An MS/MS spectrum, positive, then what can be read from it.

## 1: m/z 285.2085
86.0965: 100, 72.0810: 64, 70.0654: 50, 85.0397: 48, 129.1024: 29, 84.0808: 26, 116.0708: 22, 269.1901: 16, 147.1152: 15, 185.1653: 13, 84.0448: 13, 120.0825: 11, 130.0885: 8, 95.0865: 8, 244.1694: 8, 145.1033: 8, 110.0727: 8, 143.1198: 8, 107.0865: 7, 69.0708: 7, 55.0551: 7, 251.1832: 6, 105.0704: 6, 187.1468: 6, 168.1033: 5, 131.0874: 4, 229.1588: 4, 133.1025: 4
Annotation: Low-mass fragments fit 107.0865 C8H11+, 95.0865 C7H11+, 86.0965 C5H12N+, 85.0397 C3H5N2O+, 84.0808 C5H10N+, 84.0448 C4H6NO+, 72.0810 C4H10N+, 70.0654 C4H8N+, 69.0708 C5H9+, 55.0551 C4H7+. Retention time: 125 s.

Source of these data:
Organism: Mus musculus
Mass spectrometer: Q-Exactive
Study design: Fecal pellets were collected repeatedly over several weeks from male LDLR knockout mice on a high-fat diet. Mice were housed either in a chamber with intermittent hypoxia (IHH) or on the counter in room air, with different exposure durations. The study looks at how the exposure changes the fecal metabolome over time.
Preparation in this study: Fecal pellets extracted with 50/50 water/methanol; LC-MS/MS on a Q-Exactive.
Time: collection 15
Setting: On counter
Extract: 50/50 water/methanol
Latitude and longitude as deposited: 32.84 N, 117.26 W
Medium: high-fat diet
Dose: 8 weeks
Treatment: room air control
Genotype: LDLR knockout
Material: feces
Cage: 4
Project: Mouse Fecal Metabolites
